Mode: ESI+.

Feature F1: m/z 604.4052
ions = {95.0855: (100, "C7H11+"), 287.2729: (98, "C21H35+"), 81.0700: (86, "C6H9+"), 121.1012: (70, "C9H13+"), 109.1012: (68, "C8H13+"), 135.1167: (61, "C10H15+"), 149.1326: (59, "C11H17+"), 67.0546: (45, "C5H7+"), 163.1481: (42, "C12H19+"), 107.0855: (38, "C8H11+"), 123.1167: (37, "C9H15+"), 93.0699: (37, "C7H9+"), 89.0597: (34, "C4H9O2+"), 347.2944: (30, "C23H39O2+")}
-> Tentative composition C31H58NO10+. (p = 0.56). Observed at 7.6 min.

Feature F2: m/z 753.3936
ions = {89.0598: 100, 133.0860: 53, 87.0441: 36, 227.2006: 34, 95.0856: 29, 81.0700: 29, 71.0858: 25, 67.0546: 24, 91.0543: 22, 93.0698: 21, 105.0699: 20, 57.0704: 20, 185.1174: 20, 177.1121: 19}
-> Small ions: 105.0699 C8H9+, 95.0856 C7H11+, 93.0698 C7H9+, 91.0543 C7H7+, 89.0598 C4H9O2+, 87.0441 C4H7O2+, 81.0700 C6H9+, 71.0858 C5H11+, 67.0546 C5H7+, 57.0704 C4H9+. Possible markers: 91.0543 (benzyl or tropylium), 89.0598 (polyethylene glycol unit). Candidate ion formulas, none certain: C41H57N2O11+ (100% of fragment height). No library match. Observed at 7.6 min.

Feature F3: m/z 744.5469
ions = {89.0597: (100, "C4H9O2+"), 269.2472: (55, "C17H33O2+"), 133.0859: 54, 87.0441: (30, "C4H7O2+"), 177.1121: (18, "C8H17O4+"), 71.0858: (18, "C5H11+"), 73.0286: (17, "C3H5O2+"), 57.0704: (14, "C4H9+"), 73.0650: (12, "C4H9O+"), 85.1012: (12, "C6H13+"), 117.0910: (9, "C6H13O2+"), 80.0545: 8, 102.0676: 7, 131.0704: (6, "C6H11O3+")}
-> Ion C37H78NO13+, likely [M+NH4]+ of C37H74O13; structure open. (p = 0.86). Observed at 7.6 min.
Chance of each structure for C37H74O13 [M+NH4]+: CCCCCCCCCCCCCCC(=O)OCCOCCOCCOCCOCCOCCOCCOCCOCCOCCOCCO (in silico), p=19% | not listed, p=81%

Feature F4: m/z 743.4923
ions = {89.0597: (100, "C4H9O2+"), 743.4919: (77, "C38H72NaO12+ (precursor)"), 133.0859: 56, 87.0441: (41, "C4H7O2+"), 71.0859: (26, "C5H11+"), 269.2469: (24, "C17H33O2+"), 57.0704: (17, "C4H9+"), 73.0286: (17, "C3H5O2+"), 177.1123: (16, "C8H17O4+"), 85.1013: (15, "C6H13+"), 73.0650: (12, "C4H9O+"), 81.0700: (12, "C6H9+"), 95.0855: (11, "C7H11+"), 283.2627: (10, "C18H35O2+")}
-> Tentatively CCCCCC=CCC=CCCCCCCCC(=O)OCCOCCOCCOCCOCCOCCOCCOCCOCCOCCO or a related isomer (C38H72O12, [M+Na]+). This ion alone may not settle the call. (p = 0.54). Observed at 7.6 min.

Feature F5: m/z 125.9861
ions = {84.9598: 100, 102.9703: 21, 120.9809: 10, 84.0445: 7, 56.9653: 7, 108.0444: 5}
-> Probably not a sample metabolite as such: calcium adduct ion, CaC3H4NO2+. (p = 0.65). Observed at 7.6 min.

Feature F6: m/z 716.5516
ions = {89.0598: (100, "C4H9O2+"), 133.0860: 52, 87.0442: (27, "C4H7O2+"), 71.0858: (20, "C5H11+"), 57.0704: (19, "C4H9+"), 177.1122: (18, "C8H17O4+"), 85.1013: (14, "C6H13+"), 73.0287: (13, "C3H5O2+"), 73.0651: (11, "C4H9O+"), 95.0855: (9, "C7H11+"), 283.2629: (8, "C18H35O2+"), 117.0909: (8, "C6H13O2+"), 81.0699: (7, "C6H9+"), 80.0545: 7}
-> Tentatively CCCCCCCCCCCCCCOCCOCCOCCOCCOCCOCCOCCOCCOCCOCCOCCO or a related isomer (C36H74O12, [M+NH4]+). Class: Organooxygen compounds. (p = 0.51). Observed at 7.6 min.
Chance of each structure for C36H74O12 [M+NH4]+: CCCCCCCCCCCCCCOCCOCCOCCOCCOCCOCCOCCOCCOCCOCCOCCO, p=38% | CCCCCCCCCCCCOCC(CC)OCCOCCOCCOCCOCCOCCOCCOCCOCCOCCO, p=9% | CCCCCCCCCCCCOCCCCOCCOCCOCCOCCOCCOCCOCCOCCOCCOCCO, p=5% | CCCCCCCCOCCOCCOCCOCCOCCOCCOCCOCCOCCOCCOCCOCCCCCC, p=4% | not listed, p=44%

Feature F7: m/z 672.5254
ions = {89.0598: (100, "C4H9O2+"), 133.0860: 49, 71.0858: (23, "C5H11+"), 57.0704: (22, "C4H9+"), 85.1013: (16, "C6H13+"), 87.0442: (14, "C4H7O2+"), 177.1122: (13, "C8H17O4+"), 73.0651: (9, "C4H9O+"), 117.0911: (6, "C6H13O2+"), 83.0856: (5, "C6H11+"), 81.0700: (5, "C6H9+"), 95.0854: (5, "C7H11+"), 69.0702: (4, "C5H9+"), 447.3489: 4}
-> Tentatively CCCCCCCCCCCCCCOCCOCCOCCOCCOCCOCCOCCOCCOCCOCCO or a related isomer (C34H70O11, [M+NH4]+). (p = 0.58). Observed at 7.6 min.
Chance of each structure for C34H70O11 [M+NH4]+: CCCCCCCCCCCCCCOCCOCCOCCOCCOCCOCCOCCOCCOCCOCCO, p=58% | not listed, p=42%

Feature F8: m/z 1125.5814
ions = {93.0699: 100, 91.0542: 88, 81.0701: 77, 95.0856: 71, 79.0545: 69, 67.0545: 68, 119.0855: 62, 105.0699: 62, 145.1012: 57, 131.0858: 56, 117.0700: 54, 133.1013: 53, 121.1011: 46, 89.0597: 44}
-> Small ions: 145.1012 C11H13+, 131.0858 C10H11+, 121.1011 C9H13+, 119.0855 C9H11+, 117.0700 C9H9+, 105.0699 C8H9+, 95.0856 C7H11+, 93.0699 C7H9+, 91.0542 C7H7+, 89.0597 C4H9O2+, 81.0701 C6H9+, 79.0545 C6H7+, 67.0545 C5H7+. Possible markers: 91.0542 (benzyl or tropylium), 89.0597 (polyethylene glycol unit). No formula scored well. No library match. Observed at 7.6 min.

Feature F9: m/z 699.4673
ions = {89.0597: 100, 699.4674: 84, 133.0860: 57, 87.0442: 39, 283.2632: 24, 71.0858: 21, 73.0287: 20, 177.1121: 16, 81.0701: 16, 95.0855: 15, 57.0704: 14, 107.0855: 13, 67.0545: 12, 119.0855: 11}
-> Candidate ion formulas, none certain: C38H67O11+ (100% of fragment height). Top candidate: [M+H]+ of C38H66O11. Under C38H67O11+: assigned ions: 283.2632 C18H35O2+, 119.0855 C9H11+, 107.0855 C8H11+, 95.0855 C7H11+, 87.0442 C4H7O2+, 81.0701 C6H9+, 73.0287 C3H5O2+, 71.0858 C5H11+, 67.0545 C5H7+, 57.0704 C4H9+. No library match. Observed at 7.6 min.

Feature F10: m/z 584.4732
ions = {89.0598: (100, "C4H9O2+"), 133.0860: 48, 71.0858: (27, "C5H11+"), 57.0704: (24, "C4H9+"), 85.1013: (18, "C6H13+"), 177.1122: (14, "C8H17O4+"), 73.0650: (7, "C4H9O+"), 87.0441: (6, "C4H7O2+"), 117.0910: (5, "C6H13O2+"), 83.0856: (5, "C6H11+"), 97.1012: (5, "C7H13+"), 69.0702: 4, 285.2802: 4, 447.3473: 4}
-> Tentatively CCCCCCCCCCCCCCOCCOCCOCCOCCOCCOCCOCCOCCO or a related isomer (C30H62O9, [M+NH4]+). Class: Organooxygen compounds. (p = 0.50). Observed at 7.7 min.
Chance of each structure for C30H62O9 [M+NH4]+: CCCCCCCCCCCCCCOCCOCCOCCOCCOCCOCCOCCOCCO, p=50% | not listed, p=50%

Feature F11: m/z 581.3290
ions = {259.2419: (100, "C19H31+"), 581.3284: (96, "C29H50NaO10+ (precursor)"), 521.3026: 56, 147.1169: (52, "C11H15+"), 119.0856: (46, "C9H11+"), 95.0856: (40, "C7H11+"), 105.0699: (40, "C8H9+"), 133.1013: 39, 59.0496: (39, "C3H7O+"), 81.0701: (34, "C6H9+"), 89.0598: (34, "C4H9O2+"), 91.0543: (30, "C7H7+"), 67.0545: (30, "C5H7+"), 161.1324: (25, "C12H17+")}
-> Tentative composition C29H50NaO10+. This spectrum alone may not be enough to confirm it. (p = 0.54). Observed at 7.7 min.

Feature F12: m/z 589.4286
ions = {283.2628: (100, "C18H35O2+"), 89.0598: (64, "C4H9O2+"), 589.4301: (44, "C30H62NaO9+ (precursor)"), 133.0860: 29, 284.2662: 23, 87.0441: (16, "C4H7O2+"), 81.0701: (16, "C6H9+"), 95.0856: (15, "C7H11+"), 71.0858: (15, "C5H11+"), 57.0704: (14, "C4H9+"), 177.1124: (12, "C8H17O4+"), 307.2621: 11, 109.1013: (10, "C8H13+"), 67.0546: (8, "C5H7+")}
-> Ion C30H62NaO9+, likely [M+Na]+ of C30H62O9; structure open. This ion alone may not settle the call. (p = 0.71). Observed at 7.7 min.

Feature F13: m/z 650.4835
ions = {89.0598: 100, 307.2625: (70, "C20H35O2+"), 133.0859: 50, 87.0442: (32, "C4H7O2+"), 71.0859: (22, "C5H11+"), 95.0855: (21, "C7H11+"), 81.0700: (21, "C6H9+"), 177.1124: 20, 57.0704: (16, "C4H9+"), 67.0546: (15, "C5H7+"), 283.2624: (14, "C18H35O2+"), 73.0286: (14, "C3H5O2+"), 85.1013: (13, "C6H13+"), 109.1012: (12, "C8H13+")}
-> Ion C34H68NO10+, likely [M+NH4]+ of C34H64O10; structure open. (p = 0.86). Observed at 7.7 min.
Chance of each structure for C34H64O10 [M+NH4]+: CCCCCC=CCC=CCCCCCCCC(=O)OCCOCCOCCOCCOCCOCCOCCOCCO (in silico), p=20% | not listed, p=80%

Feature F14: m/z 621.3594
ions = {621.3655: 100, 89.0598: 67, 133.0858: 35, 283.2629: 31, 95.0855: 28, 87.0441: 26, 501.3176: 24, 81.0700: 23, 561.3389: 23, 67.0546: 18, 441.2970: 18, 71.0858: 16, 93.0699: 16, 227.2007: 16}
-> Losses from the precursor: C2H4O2 to 561.3389, C6H12O6 to 441.2970. Small ions: 95.0855 C7H11+, 93.0699 C7H9+, 89.0598 C4H9O2+, 87.0441 C4H7O2+, 81.0700 C6H9+, 71.0858 C5H11+, 67.0546 C5H7+. Possible markers: 89.0598 (polyethylene glycol unit). Candidate ion formulas, none certain: C29H53N2O12+ (100% of fragment height). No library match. Observed at 7.7 min.

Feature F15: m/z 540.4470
ions = {89.0598: 100, 133.0859: 52, 71.0858: (29, "C5H11+"), 57.0704: (22, "C4H9+"), 85.1013: (18, "C6H13+"), 101.0598: (17, "C5H9O2+"), 177.1122: 15, 340.3217: 9, 73.0651: (7, "C4H9O+"), 117.0910: (7, "C6H13O2+"), 59.0496: (6, "C3H7O+"), 283.2627: (6, "C18H35O2+"), 523.4203: (5, "C28H59O8+ (NH3 lost)"), 285.2786: (5, "C18H37O2+")}
-> Tentatively CCCCCCCCCCCCCCOCCOCCOCCOCCOCCOCCOCCO or a related isomer (C28H58O8, [M+NH4]+). Class: Organooxygen compounds. (p = 0.52). Observed at 7.7 min.
Chance of each structure for C28H58O8 [M+NH4]+: CCCCCCCCCCCCCCOCCOCCOCCOCCOCCOCCOCCO, p=29% | CCCCCCCCCCCCOCC(C)OCC(C)OCCOCCOCCOCCOCCO, p=17% | CCCCCCCCCCCCCOCC(C)OCCOCCOCCOCCOCCOCCO, p=10% | not listed, p=44%

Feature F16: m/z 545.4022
ions = {283.2628: (100, "C18H35O2+"), 545.4034: (69, "C28H58NaO8+ (precursor)"), 89.0598: 35, 101.0598: (31, "C5H9O2+"), 284.2661: 18, 307.2626: 15, 95.0856: (13, "C7H11+"), 57.0704: (13, "C4H9+"), 133.0861: 12, 81.0701: (11, "C6H9+"), 71.0858: (10, "C5H11+"), 109.1013: (9, "C8H13+"), 67.0546: (7, "C5H7+"), 85.1014: (7, "C6H13+")}
-> Tentatively CCCCCCCCCCCCCCOCCOCCOCCOCCOCCOCCOCCO or a related isomer (C28H58O8, [M+Na]+). Class: Organooxygen compounds. This ion alone may not settle the call. (p = 0.52). Observed at 7.7 min.

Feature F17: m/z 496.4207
ions = {89.0598: 100, 133.0860: 46, 71.0858: (24, "C5H11+"), 57.0704: (23, "C4H9+"), 85.1013: (18, "C6H13+"), 177.1121: 14, 283.1747: (10, "C12H27O7+"), 479.3938: (9, "C26H55O7+ (NH3 lost)"), 73.0650: (5, "C4H9O+"), 97.1012: (5, "C7H13+"), 285.2785: 4, 83.0856: 4, 69.0702: 3, 447.3472: 3}
-> Tentatively 3,6,9,12,15,18-Hexaoxadotriacontan-1-ol, CCCCCCCCCCCCCCOCCOCCOCCOCCOCCOCCO or a related isomer (C26H54O7, [M+NH4]+). Class: Organooxygen compounds. (p = 0.58). Observed at 7.7 min.
Chance of each structure for C26H54O7 [M+NH4]+: 3,6,9,12,15,18-Hexaoxadotriacontan-1-ol, CCCCCCCCCCCCCCOCCOCCOCCOCCOCCOCCO, p=58% | not listed, p=42%

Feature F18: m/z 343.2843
ions = {265.2524: (100, "C18H33O+ (C2H6O3 lost)"), 57.0704: (95, "C4H9+"), 247.2419: (84, "C18H31+ (C2H8O4 lost)"), 71.0858: (81, "C5H11+"), 83.0857: (72, "C6H11+"), 97.1012: (71, "C7H13+"), 69.0702: (71, "C5H9+"), 135.1168: (65, "C10H15+"), 95.0855: (65, "C7H11+"), 81.0700: (62, "C6H9+"), 85.1013: (55, "C6H13+"), 121.1012: (54, "C9H13+"), 149.1326: (52, "C11H17+ (C9H22O4 lost)"), 163.1482: (39, "C12H19+ (C8H20O4 lost)")}
-> Tentatively 9-acetyloxyoctadecanoic acid, CCCCCCCCCC(CCCCCCCC(=O)O)OC(C)=O or a related isomer (C20H38O4, [M+H]+). (p = 0.52). Observed at 7.7 min.
Chance of each structure for C20H38O4 [M+H]+: 9-acetyloxyoctadecanoic acid, CCCCCCCCCC(CCCCCCCC(=O)O)OC(C)=O, p=9% | 12-acetyloxyoctadecanoic acid, CCCCCCC(CCCCCCCCCCC(=O)O)OC(C)=O, p=7% | 8-acetyloxyoctadecanoic acid, CCCCCCCCCCC(CCCCCCC(=O)O)OC(C)=O, p=5% | 10-acetyloxyoctadecanoic acid, CCCCCCCCC(CCCCCCCCC(=O)O)OC(C)=O, p=3% | not listed, p=76%

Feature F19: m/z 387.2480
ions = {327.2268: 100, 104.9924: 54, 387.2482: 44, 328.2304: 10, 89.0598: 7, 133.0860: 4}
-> Losses from the precursor: C2H4O2 to 327.2268. Candidate ion formulas, none certain: C19H35N2O6+ (86% of fragment height). Top candidate: [M+H]+ of C19H34N2O6. Under C19H35N2O6+: main product ions: 327.2268 C17H31N2O4+, 89.0598 C4H9O2+. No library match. Observed at 7.7 min.

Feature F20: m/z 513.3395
ions = {513.3397: (100, "C26H50NaO8+ (precursor)"), 283.2628: (21, "C18H35O2+"), 89.0598: (9, "C4H9O2+"), 284.2662: 8, 133.0859: 5, 57.0704: (3, "C4H9+"), 81.0700: (3, "C6H9+"), 95.0855: (3, "C7H11+"), 67.0545: (2, "C5H7+"), 109.1010: (2, "C8H13+"), 257.1288: 2, 87.0441: (2, "C4H7O2+"), 121.1012: (2, "C9H13+"), 69.0702: (2, "C5H9+")}
-> Tentative composition C26H50NaO8+. This ion alone may not settle the call. (p = 0.85). Observed at 7.7 min.

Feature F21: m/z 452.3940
ions = {89.0598: 100, 133.0860: 49, 98.9842: 29, 71.0859: (26, "C5H11+"), 57.0704: (25, "C4H9+"), 85.1013: (19, "C6H13+"), 435.3690: (16, "C24H51O6+ (NH3 lost)"), 239.1490: (15, "C10H23O6+"), 177.1123: 9, 97.1013: (7, "C7H13+"), 83.0857: (4, "C6H11+"), 73.0651: (4, "C4H9O+"), 111.1170: (4, "C8H15+"), 69.0703: 4}
-> Tentatively CCCCCCCCCCCCCCOCCOCCOCCOCCOCCO or a related isomer (C24H50O6, [M+NH4]+). Class: Organooxygen compounds. (p = 0.55). Observed at 7.7 min.
Chance of each structure for C24H50O6 [M+NH4]+: CCCCCCCCCCCCCCOCCOCCOCCOCCOCCO, p=55% | not listed, p=45%

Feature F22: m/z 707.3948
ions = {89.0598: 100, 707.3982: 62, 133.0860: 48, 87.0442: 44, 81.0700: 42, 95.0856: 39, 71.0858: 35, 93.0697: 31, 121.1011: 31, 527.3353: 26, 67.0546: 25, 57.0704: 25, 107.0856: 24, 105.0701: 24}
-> Small ions: 121.1011 C9H13+, 107.0856 C8H11+, 105.0701 C8H9+, 95.0856 C7H11+, 93.0697 C7H9+, 89.0598 C4H9O2+, 87.0442 C4H7O2+, 81.0700 C6H9+, 71.0858 C5H11+, 67.0546 C5H7+, 57.0704 C4H9+. Possible markers: 89.0598 (polyethylene glycol unit). Candidate ion formulas, none certain: C31H64O15P+ (100% of fragment height). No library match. Observed at 7.8 min.

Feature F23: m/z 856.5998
ions = {227.2008: (100, "C14H27O2+"), 199.1329: (81, "C11H19O3+"), 89.0597: (12, "C4H9O2+"), 133.0859: 7, 109.1013: (6, "C8H13+"), 73.0287: (6, "C3H5O2+"), 67.0546: (6, "C5H7+"), 87.0442: (5, "C4H7O2+"), 228.2044: 4, 81.0701: 3, 57.0703: 3, 71.0858: 3, 200.1359: 3, 95.0855: 3}
-> Ion C43H86NO15+, likely [M+NH4]+ of C43H82O15; structure open. This scan alone may not settle the call. (p = 0.76). Observed at 7.8 min.
Chance of each structure for C43H82O15 [M+NH4]+: CCCCCCCCCCCCCC(=O)OCCOCCOCCOCCOCCOCCOCCOCCOCCOCCOC(=O)CCCCCCCC(=O)O (in silico), p=10% | not listed, p=90%

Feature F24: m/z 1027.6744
ions = {89.0598: (100, "C4H9O2+"), 87.0441: (54, "C4H7O2+"), 133.0863: 45, 95.0855: (31, "C7H11+"), 81.0700: (30, "C6H9+"), 67.0545: (28, "C5H7+"), 93.0698: (27, "C7H9+"), 71.0858: (24, "C5H11+"), 131.0858: (24, "C10H11+"), 91.0541: (23, "C7H7+"), 133.1011: 22, 119.0856: (22, "C9H11+"), 177.1118: (21, "C8H17O4+"), 145.1015: (19, "C11H13+")}
-> Ion C50H100NaO19+, likely [M+Na]+ of C50H100O19; structure open. This ion alone may not settle the call. (p = 0.78). Observed at 7.8 min.

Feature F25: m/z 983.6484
ions = {89.0598: (100, "C4H9O2+"), 87.0442: (60, "C4H7O2+"), 133.0859: 46, 81.0701: (33, "C6H9+"), 95.0856: (32, "C7H11+"), 93.0700: (30, "C7H9+"), 67.0547: (28, "C5H7+"), 79.0545: (27, "C6H7+"), 107.0855: (24, "C8H11+"), 91.0543: (24, "C7H7+"), 119.0858: (23, "C9H11+"), 131.0858: (23, "C10H11+"), 983.6569: (22, "C48H96NaO18+ (precursor)"), 71.0858: (21, "C5H11+")}
-> Ion C48H96NaO18+, likely [M+Na]+ of C48H96O18; structure open. This ion alone may not settle the call. (p = 0.86). Observed at 7.8 min.

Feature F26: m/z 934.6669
ions = {283.2627: (100, "C18H35O2+"), 89.0597: (27, "C4H9O2+"), 133.0859: 15, 284.2660: 7, 87.0441: (5, "C4H7O2+"), 177.1122: 4}
-> Likely CCCCCCCCCCCCCCCC(=O)OCCOCCOCCOCCOCCOCCOCCOCCOCCOCCOCCOCCOCCOCCOCCO or a close isomer (C46H92O17, [M+NH4]+). (p = 0.71). Observed at 7.8 min.
Chance of each structure for C46H92O17 [M+NH4]+: CCCCCCCCCCCCCCCC(=O)OCCOCCOCCOCCOCCOCCOCCOCCOCCOCCOCCOCCOCCOCCOCCO, p=71% | not listed, p=29%

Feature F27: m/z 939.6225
ions = {939.6274: (100, "C46H92NaO17+ (precursor)"), 89.0597: (61, "C4H9O2+"), 133.0858: 38, 87.0441: (27, "C4H7O2+"), 284.2664: 16, 133.1007: 12, 283.2629: (9, "C18H35O2+"), 107.0854: (8, "C8H11+"), 95.0858: (8, "C7H11+"), 91.0544: (8, "C7H7+"), 67.0547: (8, "C5H7+"), 79.0545: (8, "C6H7+"), 81.0701: (8, "C6H9+"), 71.0859: (8, "C5H11+")}
-> Tentatively CCCCCCCCCCCCCCCC(=O)OCCOCCOCCOCCOCCOCCOCCOCCOCCOCCOCCOCCOCCOCCOCCO or a related isomer (C46H92O17, [M+Na]+). Class: Fatty Acyls. This ion alone may not settle the call. (p = 0.66). Observed at 7.8 min.

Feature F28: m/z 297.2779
ions = {69.0702: (100, "C5H9+"), 247.2421: (96, "C18H31+ (CH6O2 lost)"), 135.1169: (89, "C10H15+ (C9H22O2 lost)"), 97.1013: (87, "C7H13+"), 83.0857: (85, "C6H11+"), 95.0855: (84, "C7H11+"), 121.1013: (83, "C9H13+ (C10H24O2 lost)"), 81.0701: (80, "C6H9+"), 265.2524: (71, "C18H33O+ (CH4O lost)"), 149.1326: (69, "C11H17+ (C8H20O2 lost)"), 57.0704: (68, "C4H9+"), 71.0859: (55, "C5H11+"), 109.1012: (50, "C8H13+ (C11H24O2 lost)"), 107.0856: (50, "C8H11+ (C11H26O2 lost)")}
-> A weak lead: FA 18:1 methyl ester, C19H36O2, [M+H]+. (p = 0.65). Observed at 7.8 min.

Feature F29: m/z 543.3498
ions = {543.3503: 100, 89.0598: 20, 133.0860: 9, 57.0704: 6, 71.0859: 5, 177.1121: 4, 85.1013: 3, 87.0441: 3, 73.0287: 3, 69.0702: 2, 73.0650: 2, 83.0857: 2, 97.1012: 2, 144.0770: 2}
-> Small ions: 97.1012 C7H13+, 89.0598 C4H9O2+, 87.0441 C4H7O2+, 85.1013 C6H13+, 83.0857 C6H11+, 73.0650 C4H9O+, 73.0287 C3H5O2+, 71.0859 C5H11+, 69.0702 C5H9+, 57.0704 C4H9+. Possible markers: 89.0598 (polyethylene glycol unit). No formula scored well. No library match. Observed at 7.8 min.

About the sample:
Organism: Homo sapiens
Instrument: Q Exactive
Study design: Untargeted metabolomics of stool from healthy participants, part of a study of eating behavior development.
Material: stool
Extract: ethanol-water (9:1)
Method: C18 RP-UHPLC, Q Exactive, positive mode
Clinical group: healthy
Title: SEED Group - Eating behavior development in infants
